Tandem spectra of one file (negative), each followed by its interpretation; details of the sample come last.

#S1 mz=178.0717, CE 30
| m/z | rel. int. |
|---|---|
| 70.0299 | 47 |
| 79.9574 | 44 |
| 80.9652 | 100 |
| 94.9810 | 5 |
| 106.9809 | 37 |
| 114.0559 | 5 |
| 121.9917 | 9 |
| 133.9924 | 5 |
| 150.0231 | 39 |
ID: Composition C6H12NO5-; not identified further. A better scan would help confirm this. The spectrum may be mixed. RT = 149 s

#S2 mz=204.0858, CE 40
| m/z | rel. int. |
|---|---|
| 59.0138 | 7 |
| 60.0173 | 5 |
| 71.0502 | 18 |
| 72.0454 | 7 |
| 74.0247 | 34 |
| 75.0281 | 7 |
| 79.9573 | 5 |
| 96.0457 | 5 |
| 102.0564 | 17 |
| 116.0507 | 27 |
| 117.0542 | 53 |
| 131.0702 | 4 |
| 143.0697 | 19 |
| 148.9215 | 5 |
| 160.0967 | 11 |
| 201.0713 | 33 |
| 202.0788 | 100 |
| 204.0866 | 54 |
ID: Losses from the precursor: CO2 to 160.0967. Composition C11H11N2O2-; not identified further. What was isolated is the M+1 isotope of that ion. RT = 147 s

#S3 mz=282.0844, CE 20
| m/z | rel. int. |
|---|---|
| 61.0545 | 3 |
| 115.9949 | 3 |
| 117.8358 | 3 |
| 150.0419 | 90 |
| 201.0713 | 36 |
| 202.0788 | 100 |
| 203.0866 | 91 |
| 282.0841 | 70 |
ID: Losses from the precursor: C5H8O4 to 150.0419. Ion formula probably C10H12N5O5-. The spectrum may be mixed. RT = 155 s

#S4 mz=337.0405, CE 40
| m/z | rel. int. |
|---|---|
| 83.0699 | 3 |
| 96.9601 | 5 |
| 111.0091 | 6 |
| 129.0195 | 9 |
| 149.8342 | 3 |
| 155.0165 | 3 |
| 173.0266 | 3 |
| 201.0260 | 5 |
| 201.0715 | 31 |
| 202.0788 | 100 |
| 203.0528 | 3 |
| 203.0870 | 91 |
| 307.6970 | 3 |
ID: Low-mass fragments fit 129.0195 C5H5O4-, 111.0091 C5H3O3-. No confident formula. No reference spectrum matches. RT = 156 s

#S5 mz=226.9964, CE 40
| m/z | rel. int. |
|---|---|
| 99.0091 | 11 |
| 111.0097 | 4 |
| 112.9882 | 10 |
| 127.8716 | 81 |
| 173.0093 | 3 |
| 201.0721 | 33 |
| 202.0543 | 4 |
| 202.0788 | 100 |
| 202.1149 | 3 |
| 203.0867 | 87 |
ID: Ion formula probably C6H8ClO7-. This ion alone may not settle the call. Much of the strong signal is not assigned to this ion. RT = 146 s

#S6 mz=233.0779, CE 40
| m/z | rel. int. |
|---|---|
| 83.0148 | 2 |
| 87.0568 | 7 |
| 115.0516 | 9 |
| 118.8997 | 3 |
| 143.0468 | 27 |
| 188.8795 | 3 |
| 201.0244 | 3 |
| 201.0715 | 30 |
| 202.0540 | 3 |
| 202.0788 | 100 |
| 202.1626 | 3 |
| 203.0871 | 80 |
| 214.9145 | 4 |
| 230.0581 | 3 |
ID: Low-mass fragments fit 143.0468 C5H7N2O3-, 115.0516 C4H7N2O2-, 87.0568 C3H7N2O-. No confident formula. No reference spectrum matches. RT = 155 s

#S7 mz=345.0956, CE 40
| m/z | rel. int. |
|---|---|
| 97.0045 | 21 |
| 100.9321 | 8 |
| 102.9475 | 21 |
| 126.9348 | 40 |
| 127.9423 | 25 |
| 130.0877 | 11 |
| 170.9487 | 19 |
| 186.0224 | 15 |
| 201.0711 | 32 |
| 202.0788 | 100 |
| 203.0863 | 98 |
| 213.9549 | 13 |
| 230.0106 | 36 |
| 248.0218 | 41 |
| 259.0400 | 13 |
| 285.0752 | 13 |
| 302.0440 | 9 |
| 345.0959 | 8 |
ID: Losses from the precursor: C2H4O2 to 285.0752. Low-mass fragments fit 130.0877 C6H12NO2-. No confident formula. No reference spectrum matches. RT = 148 s

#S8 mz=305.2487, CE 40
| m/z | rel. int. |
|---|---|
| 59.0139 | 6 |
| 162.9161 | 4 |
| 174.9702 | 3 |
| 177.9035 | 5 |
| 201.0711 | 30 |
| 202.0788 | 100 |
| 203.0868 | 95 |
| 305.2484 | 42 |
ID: Ion C20H33O2-, likely [M-H]- of C20H34O2; structure open. Much of the strong signal is not assigned to this ion. RT = 154 s

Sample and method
Instrument: Thermo Orbitrap Exploris 120
Preparation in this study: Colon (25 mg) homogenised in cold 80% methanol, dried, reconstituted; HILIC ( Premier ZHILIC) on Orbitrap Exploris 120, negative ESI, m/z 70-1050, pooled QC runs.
Sample: run type: pooled QC; chromatography: HILIC; Premier ZHILIC column (2.1 × 100 mm, 1.7 μm); material: Colon
Dataset: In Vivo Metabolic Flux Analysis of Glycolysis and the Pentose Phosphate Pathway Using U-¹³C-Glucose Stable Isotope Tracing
